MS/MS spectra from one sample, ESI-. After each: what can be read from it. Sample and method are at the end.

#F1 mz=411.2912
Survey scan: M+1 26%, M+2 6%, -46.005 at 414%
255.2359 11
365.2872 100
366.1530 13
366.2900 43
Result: Ion formula C27H39O3-; adduct and structure open. This scan alone may not settle the call. Eluted at 640 s.

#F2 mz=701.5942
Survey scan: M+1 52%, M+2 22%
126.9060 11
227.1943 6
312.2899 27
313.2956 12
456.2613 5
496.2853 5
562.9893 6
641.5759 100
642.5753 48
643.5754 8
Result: Tentative composition C41H81O8-. This ion alone may not settle the call. Eluted at 642 s.

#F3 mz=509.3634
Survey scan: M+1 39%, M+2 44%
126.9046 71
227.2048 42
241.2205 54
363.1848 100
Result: Tentative composition C33H49O4-. This scan alone may not settle the call. Some main peaks are unassigned, so the spectrum may be mixed. Eluted at 643 s.

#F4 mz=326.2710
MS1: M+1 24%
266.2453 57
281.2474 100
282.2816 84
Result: Ion formula C19H36NO3-; adduct and structure open. Eluted at 645 s.

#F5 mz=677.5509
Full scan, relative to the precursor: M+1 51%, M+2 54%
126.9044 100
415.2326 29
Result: Tentative composition C39H78ClO6-. This ion alone may not settle the call. Some main peaks are unassigned, so the spectrum may be mixed. Eluted at 647 s.

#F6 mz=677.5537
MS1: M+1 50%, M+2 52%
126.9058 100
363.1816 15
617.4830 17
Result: Reads as inorganic or metal-containing ion. This scan alone may not settle the call. Eluted at 649 s.

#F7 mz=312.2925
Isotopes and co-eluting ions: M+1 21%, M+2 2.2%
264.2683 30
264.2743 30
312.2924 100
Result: Ion formula C19H38NO2-; adduct and structure open. This scan alone may not settle the call. Eluted at 650 s.

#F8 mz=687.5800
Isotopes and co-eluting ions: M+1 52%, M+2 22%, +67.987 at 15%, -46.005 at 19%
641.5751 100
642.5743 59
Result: Reads as inorganic or metal-containing ion. Eluted at 656 s.

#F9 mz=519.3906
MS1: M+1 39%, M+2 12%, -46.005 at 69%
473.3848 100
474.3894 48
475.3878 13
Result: Tentative composition C28H55O8-. This scan alone may not settle the call. Eluted at 660 s.
Fragment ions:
- m/z 473.3848 C27H53O6- (CH2O2 lost)

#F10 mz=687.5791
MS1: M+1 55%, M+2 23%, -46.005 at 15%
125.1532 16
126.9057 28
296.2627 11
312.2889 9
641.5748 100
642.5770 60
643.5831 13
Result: Reads as inorganic or metal-containing ion. Eluted at 661 s.

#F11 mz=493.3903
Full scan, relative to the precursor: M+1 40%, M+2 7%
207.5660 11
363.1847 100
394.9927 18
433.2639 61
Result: Tentative composition C30H53O5-. This ion alone may not settle the call. Some main peaks are unassigned, so the spectrum may be mixed. Eluted at 661 s.

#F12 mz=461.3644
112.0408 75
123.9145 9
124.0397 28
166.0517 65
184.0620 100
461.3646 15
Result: Tentative composition C29H49O4-. This ion alone may not settle the call. Some main peaks are unassigned, so the spectrum may be mixed. Eluted at 661 s.

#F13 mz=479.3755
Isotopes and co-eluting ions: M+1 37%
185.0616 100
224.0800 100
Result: Tentative composition C29H51O5-. This scan alone may not settle the call. Eluted at 661 s.
Fragment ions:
- m/z 185.0616 C12H9O2-
Candidates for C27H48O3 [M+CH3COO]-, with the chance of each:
- Cholestane-3,5,6-triol, CC(C)CCCC(C)C1CCC2C3CC(O)C4(O)CC(O)CCC4(C)C3CCC12C: 0.13
- other: 0.87

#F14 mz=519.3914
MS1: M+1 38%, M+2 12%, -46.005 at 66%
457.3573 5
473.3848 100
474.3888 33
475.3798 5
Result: Tentative composition C28H55O8-. This scan alone may not settle the call. Eluted at 661 s.
Fragment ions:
- m/z 473.3848 C27H53O6- (CH2O2 lost)

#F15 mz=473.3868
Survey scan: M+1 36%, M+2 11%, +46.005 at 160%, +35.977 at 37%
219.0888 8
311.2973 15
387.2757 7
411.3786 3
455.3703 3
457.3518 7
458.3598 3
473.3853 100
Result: Tentative composition C27H53O6-. This ion alone may not settle the call. Eluted at 663 s.

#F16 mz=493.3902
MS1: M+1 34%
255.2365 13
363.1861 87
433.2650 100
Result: Tentative composition C30H53O5-. This ion alone may not settle the call. Some main peaks are unassigned, so the spectrum may be mixed. Eluted at 664 s.

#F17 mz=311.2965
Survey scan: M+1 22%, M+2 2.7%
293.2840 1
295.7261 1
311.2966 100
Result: Ion formula C20H39O2-; adduct and structure open. This scan alone may not settle the call. Eluted at 666 s.
Fragment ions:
- m/z 293.2840 C20H37O- (H2O lost)
- m/z 311.2966 precursor
Candidates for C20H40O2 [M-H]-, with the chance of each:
- eicosanoate, CCCCCCCCCCCCCCCCCCCC(=O)O: 0.20
- other: 0.80

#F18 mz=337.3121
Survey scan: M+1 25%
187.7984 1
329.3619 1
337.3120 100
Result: Ion formula C22H41O2-; adduct and structure open. This scan alone may not settle the call. Eluted at 670 s.

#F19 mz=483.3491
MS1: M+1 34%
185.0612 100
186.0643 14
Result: Likely formula C31H48O4 ([M-H]-, ion C31H47O4-). Likely class: Prenol lipids. Eluted at 670 s.
Fragment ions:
- m/z 185.0612 C12H9O2-
Candidates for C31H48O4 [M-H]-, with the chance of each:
- CC1=C(CC(O)C(C)(O)CCCC(C)CCCC(C)CCCC(C)C)C(=O)c2ccccc2C1=O (in silico): 0.13
- CC1=C(CC(OO)C(C)CCCC(C)CCCC(C)CCCC(C)C)C(=O)c2ccccc2C1=O: 0.04
- other: 0.83

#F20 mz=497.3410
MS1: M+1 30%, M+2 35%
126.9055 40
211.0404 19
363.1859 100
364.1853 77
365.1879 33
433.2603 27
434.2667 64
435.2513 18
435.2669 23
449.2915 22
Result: Tentative composition C29H50ClO4-. This ion alone may not settle the call. Some main peaks are unassigned, so the spectrum may be mixed. Eluted at 676 s.

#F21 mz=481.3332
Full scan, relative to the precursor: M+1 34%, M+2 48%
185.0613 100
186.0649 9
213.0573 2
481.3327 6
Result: Likely formula C31H46O4 ([M-H]-, ion C31H45O4-). Eluted at 677 s.
Fragment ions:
- m/z 185.0613 C12H9O2-
- m/z 481.3327 precursor

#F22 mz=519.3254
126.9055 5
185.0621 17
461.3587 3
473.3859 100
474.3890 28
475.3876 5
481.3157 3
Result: Tentative composition C31H48ClO4-. This ion alone may not settle the call. Some main peaks are unassigned, so the spectrum may be mixed. The spectrum may be mixed. Eluted at 677 s.

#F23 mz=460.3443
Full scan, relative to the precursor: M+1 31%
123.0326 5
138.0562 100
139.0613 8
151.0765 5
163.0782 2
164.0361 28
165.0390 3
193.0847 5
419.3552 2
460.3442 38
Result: Tentative composition C28H46NO4-. Eluted at 679 s.
Fragment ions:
- m/z 138.0562 C7H8NO2-
- m/z 151.0765 C9H11O2-
- m/z 164.0361 C8H6NO3-
- m/z 460.3442 precursor
Candidates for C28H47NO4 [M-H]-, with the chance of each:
- CC(=CCOC(=O)CCC1=C(C)C(O)=NC1=O)CCCC(C)CCCC(C)CCCC(C)C: 0.45
- other: 0.55

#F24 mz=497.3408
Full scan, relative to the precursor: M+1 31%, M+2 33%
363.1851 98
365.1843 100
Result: Ion formula C29H50ClO4-; adduct and structure open. This ion alone may not settle the call. Some main peaks are unassigned, so the spectrum may be mixed. Eluted at 691 s.

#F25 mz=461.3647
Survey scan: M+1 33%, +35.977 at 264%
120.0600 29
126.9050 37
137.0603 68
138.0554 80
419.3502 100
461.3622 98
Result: Ion formula C29H49O4-; adduct and structure open. This scan alone may not settle the call. Eluted at 692 s.

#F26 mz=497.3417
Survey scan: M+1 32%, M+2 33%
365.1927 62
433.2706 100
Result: Tentative composition C29H50ClO4-. This ion alone may not settle the call. Some main peaks are unassigned, so the spectrum may be mixed. Eluted at 692 s.

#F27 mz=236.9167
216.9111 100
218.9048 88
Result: Reads as inorganic or metal-containing ion. This scan alone may not settle the call. Eluted at 695 s.

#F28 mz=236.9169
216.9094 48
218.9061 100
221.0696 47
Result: Reads as inorganic or metal-containing ion. This scan alone may not settle the call. Eluted at 696 s.

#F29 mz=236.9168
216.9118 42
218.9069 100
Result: Reads as inorganic or metal-containing ion. This scan alone may not settle the call. Eluted at 697 s.

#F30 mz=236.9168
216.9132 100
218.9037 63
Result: Reads as inorganic or metal-containing ion. This scan alone may not settle the call. Eluted at 698 s.

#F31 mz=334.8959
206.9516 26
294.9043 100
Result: Reads as inorganic or metal-containing ion. This scan alone may not settle the call. Eluted at 716 s.

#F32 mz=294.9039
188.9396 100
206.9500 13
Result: Reads as inorganic or metal-containing ion. This scan alone may not settle the call. Eluted at 716 s.

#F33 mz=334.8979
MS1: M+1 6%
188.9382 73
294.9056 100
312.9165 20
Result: Reads as inorganic or metal-containing ion. Eluted at 717 s.

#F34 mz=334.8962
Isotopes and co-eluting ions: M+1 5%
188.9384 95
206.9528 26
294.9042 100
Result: Reads as inorganic or metal-containing ion. Eluted at 718 s.

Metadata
Organism: Asparagopsis taxiformis
Acquired on: Bruker timsTOF
This injection: material: gametophyte thalli; sampling year: 2023; time: Spring; sample source: sample; chromatography: Reversed phase; Phenomenex Kinetex C18 (50 x 2.1mm,1.7um); month: 4
Study: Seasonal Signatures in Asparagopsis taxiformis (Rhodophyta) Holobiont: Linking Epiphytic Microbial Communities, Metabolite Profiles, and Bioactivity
